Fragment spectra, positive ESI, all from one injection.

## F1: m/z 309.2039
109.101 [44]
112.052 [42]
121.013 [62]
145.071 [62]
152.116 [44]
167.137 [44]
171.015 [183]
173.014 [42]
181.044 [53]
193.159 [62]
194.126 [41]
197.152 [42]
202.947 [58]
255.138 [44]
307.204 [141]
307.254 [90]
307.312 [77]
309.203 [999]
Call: Small ions: 109.101 C8H13+. No confident formula. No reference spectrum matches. RT 6.5 min.

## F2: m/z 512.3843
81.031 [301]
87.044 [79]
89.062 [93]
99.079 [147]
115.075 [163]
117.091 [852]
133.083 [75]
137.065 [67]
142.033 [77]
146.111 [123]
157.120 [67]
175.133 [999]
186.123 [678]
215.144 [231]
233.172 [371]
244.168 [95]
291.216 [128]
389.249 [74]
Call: Small ions: 117.091 C6H13O2+, 115.075 C6H11O2+, 87.044 C4H7O2+. Tentative formulas, best first: C31H50N3O3+ 0.18. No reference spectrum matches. RT 6.8 min.

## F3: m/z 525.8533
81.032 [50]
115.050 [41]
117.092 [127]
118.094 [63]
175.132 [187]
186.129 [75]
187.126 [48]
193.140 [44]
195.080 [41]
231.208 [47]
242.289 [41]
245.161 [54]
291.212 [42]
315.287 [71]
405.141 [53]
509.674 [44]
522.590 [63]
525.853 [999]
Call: Small ions: 117.092 C6H13O2+, 115.050 C4H7N2O2+. No confident formula. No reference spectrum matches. RT 6.8 min.

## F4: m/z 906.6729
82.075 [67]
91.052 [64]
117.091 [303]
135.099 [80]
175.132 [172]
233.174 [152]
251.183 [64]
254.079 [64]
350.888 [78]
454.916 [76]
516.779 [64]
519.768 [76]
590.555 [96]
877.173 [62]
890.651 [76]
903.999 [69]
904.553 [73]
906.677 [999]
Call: Ion formula probably C45H96NO16+. This ion alone may not settle the call. RT 6.3 min.

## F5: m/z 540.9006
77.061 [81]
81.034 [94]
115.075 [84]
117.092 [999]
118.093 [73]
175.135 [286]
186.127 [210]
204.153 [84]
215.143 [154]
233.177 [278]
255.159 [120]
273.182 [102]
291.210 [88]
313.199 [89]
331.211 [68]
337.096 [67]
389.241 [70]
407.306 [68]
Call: Small ions: 115.075 C6H11O2+, 81.034 C5H5O+. No confident formula. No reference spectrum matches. RT 7.0 min.

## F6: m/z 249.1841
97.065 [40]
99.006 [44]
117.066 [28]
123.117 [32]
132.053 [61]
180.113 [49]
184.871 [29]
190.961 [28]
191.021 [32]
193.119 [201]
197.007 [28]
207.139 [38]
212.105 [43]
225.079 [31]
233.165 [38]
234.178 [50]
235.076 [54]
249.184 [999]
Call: The ion is C16H25O2+. A better scan would help confirm this. RT 5.8 min.

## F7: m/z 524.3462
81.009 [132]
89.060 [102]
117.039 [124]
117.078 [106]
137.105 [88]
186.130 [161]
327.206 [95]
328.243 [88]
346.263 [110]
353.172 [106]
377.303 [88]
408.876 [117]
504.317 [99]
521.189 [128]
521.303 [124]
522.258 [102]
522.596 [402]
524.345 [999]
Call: Small ions: 89.060 C4H9O2+. No confident formula. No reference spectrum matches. RT 6.9 min.

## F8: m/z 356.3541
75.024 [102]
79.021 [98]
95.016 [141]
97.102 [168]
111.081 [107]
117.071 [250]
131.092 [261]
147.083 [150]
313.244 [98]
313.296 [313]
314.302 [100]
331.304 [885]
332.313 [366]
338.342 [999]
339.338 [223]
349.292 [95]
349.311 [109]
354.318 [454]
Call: Small ions: 117.071 C9H9+, 111.081 C7H11O+, 97.102 C7H13+. No confident formula. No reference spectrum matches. RT 7.0 min.

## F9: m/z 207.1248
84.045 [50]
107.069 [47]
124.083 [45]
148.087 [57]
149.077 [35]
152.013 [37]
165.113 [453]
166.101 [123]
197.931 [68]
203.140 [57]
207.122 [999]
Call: Losses from the precursor: C2H2O to 165.113. Small ions: 84.045 C4H6NO+. No confident formula. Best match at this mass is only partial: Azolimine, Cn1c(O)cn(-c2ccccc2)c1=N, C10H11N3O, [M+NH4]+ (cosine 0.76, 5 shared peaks). RT 7.1 min.

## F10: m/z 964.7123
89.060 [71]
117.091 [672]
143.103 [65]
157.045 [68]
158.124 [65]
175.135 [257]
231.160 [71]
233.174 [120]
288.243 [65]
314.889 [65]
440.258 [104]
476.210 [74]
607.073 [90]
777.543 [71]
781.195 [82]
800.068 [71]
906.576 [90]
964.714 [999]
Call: Small ions: 117.091 C6H13O2+, 89.060 C4H9O2+. No confident formula. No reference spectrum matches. RT 6.5 min.

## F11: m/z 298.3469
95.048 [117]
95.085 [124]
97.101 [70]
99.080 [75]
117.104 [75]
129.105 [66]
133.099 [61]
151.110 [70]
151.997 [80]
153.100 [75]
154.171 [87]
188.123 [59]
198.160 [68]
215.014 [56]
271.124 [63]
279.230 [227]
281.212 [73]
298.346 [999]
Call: Ion formula probably C20H44N+. RT 6.0 min.

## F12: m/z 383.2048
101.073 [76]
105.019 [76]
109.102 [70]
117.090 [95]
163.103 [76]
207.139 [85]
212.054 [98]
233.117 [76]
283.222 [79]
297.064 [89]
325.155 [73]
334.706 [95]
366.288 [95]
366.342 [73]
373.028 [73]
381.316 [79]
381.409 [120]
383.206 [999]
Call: Ion formula probably C18H32NaO7+. A better scan would help confirm this. RT 6.2 min.

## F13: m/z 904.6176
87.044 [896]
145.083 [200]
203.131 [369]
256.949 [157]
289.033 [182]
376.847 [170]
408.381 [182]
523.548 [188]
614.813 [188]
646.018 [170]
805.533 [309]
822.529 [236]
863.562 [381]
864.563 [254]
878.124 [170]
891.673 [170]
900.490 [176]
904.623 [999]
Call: Small ions: 87.044 C4H7O2+. No confident formula. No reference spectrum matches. RT 7.1 min.

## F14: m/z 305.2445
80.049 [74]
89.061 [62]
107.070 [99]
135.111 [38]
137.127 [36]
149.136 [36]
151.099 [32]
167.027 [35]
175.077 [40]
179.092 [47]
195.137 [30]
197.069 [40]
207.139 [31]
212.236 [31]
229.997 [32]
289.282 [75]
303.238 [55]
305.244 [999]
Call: Ion formula probably C18H34NaO2+. This ion alone may not settle the call. RT 6.8 min.

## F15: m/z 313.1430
91.055 [102]
95.087 [23]
97.104 [32]
105.032 [167]
109.103 [23]
137.092 [26]
141.128 [26]
149.022 [40]
149.059 [999] = C9H9O2+
155.125 [24]
173.102 [32]
226.926 [23]
269.265 [34]
277.211 [27]
279.222 [24]
299.042 [25]
311.256 [28]
311.317 [26]
Call: Likely formula C19H20O4 ([M+H]+, ion C19H21O4+). A better scan would help confirm this. RT 6.1 min.

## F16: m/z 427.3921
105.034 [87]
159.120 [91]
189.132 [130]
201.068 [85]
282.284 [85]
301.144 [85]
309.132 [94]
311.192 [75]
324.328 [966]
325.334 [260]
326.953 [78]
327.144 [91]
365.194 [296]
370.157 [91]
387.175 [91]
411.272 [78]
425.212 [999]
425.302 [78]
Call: The ion is C25H51N2O3+. A better scan would help confirm this. RT 6.3 min.

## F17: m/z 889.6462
99.081 [170] = C6H11O+
115.076 [160] = C6H11O2+
117.090 [999] = C6H13O2+
170.045 [103]
175.133 [806] = C9H19O3+
233.120 [110]
233.174 [816] = C12H25O4+
234.175 [216]
291.215 [330] = C15H31O5+
349.258 [113] = C18H37O6+
359.993 [137]
378.319 [166]
407.300 [160] = C21H43O7+
523.384 [183] = C27H55O9+
712.321 [110]
843.986 [669]
844.992 [123]
889.638 [163] = C45H93O16+ precursor
Call: Likely CC(O)COC(C)COC(C)COC(C)COC(C)COC(C)COC(C)COC(C)COC(C)COC(C)COC(C)COC(C)COC(C)COC(C)COC(C)CO (C45H92O16, [M+H]+). Class: Organooxygen compounds. RT 6.3 min.
Ranked candidates for C45H92O16 [M+H]+: CC(O)COC(C)COC(C)COC(C)COC(C)COC(C)COC(C)COC(C)COC(C)COC(C)COC(C)COC(C)COC(C)COC(C)COC(C)CO, p=72%; something else, p=28%

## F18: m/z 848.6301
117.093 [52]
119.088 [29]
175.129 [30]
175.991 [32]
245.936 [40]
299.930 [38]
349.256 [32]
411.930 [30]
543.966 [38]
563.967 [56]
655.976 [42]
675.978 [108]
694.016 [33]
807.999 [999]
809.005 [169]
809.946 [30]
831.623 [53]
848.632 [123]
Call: Ion formula probably C42H90NO15+. This spectrum alone may not be enough to confirm it. Much of the strong signal is not assigned to this ion. RT 6.0 min.

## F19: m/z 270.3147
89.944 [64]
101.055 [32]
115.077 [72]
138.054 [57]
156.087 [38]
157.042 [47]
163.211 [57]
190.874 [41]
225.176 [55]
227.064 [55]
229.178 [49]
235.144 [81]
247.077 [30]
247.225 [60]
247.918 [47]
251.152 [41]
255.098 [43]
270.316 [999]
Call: Ion formula probably C18H40N+. A better scan would help confirm this. RT 6.6 min.

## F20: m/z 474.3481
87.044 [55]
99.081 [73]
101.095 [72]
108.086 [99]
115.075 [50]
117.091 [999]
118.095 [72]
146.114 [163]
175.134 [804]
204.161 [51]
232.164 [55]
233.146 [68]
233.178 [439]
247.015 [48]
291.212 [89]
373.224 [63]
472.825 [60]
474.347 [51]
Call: Small ions: 117.091 C6H13O2+, 99.081 C6H11O+, 87.044 C4H7O2+. No confident formula. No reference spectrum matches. RT 6.5 min.

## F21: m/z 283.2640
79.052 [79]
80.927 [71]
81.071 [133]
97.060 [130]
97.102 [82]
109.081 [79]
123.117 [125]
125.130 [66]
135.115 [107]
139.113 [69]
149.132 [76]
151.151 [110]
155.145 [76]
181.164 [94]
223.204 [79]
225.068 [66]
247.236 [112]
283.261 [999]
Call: Ion formula probably C18H35O2+. RT 6.8 min.

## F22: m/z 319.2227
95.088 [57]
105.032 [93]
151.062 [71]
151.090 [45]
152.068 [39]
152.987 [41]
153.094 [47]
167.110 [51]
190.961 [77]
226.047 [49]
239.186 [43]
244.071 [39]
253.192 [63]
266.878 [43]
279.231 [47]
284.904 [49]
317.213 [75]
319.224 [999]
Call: Ion formula probably C18H32NaO3+. This ion alone may not settle the call. RT 6.4 min.

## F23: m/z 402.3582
129.014 [100]
142.944 [86]
145.065 [83]
185.074 [146]
217.033 [94]
259.158 [155]
269.143 [137]
273.104 [83]
283.264 [999] = C18H35O2+
284.275 [192]
328.927 [92]
359.989 [103]
364.816 [80]
367.074 [94]
382.996 [80]
398.654 [83]
400.168 [97]
402.355 [581] = C23H48NO4+ precursor
Call: Ion formula probably C23H48NO4+. RT 6.1 min.

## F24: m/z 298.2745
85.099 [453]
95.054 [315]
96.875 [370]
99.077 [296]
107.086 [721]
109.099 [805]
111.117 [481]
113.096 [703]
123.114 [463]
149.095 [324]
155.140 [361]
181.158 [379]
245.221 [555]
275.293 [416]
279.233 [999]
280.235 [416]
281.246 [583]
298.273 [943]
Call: Ion formula probably C18H36NO2+. Much of the strong signal is not assigned to this ion. RT 5.9 min.

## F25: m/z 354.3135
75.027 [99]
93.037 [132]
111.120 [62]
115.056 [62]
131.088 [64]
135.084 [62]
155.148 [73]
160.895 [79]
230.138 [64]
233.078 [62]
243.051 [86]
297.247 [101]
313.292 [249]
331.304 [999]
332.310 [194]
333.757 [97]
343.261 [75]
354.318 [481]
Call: Ion formula probably C23H41NNa+. This ion alone may not settle the call. Much of the strong signal is not assigned to this ion. RT 6.4 min.

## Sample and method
Mass spectrometer: maXis
Run type: blank
Project: Danone fermentation study
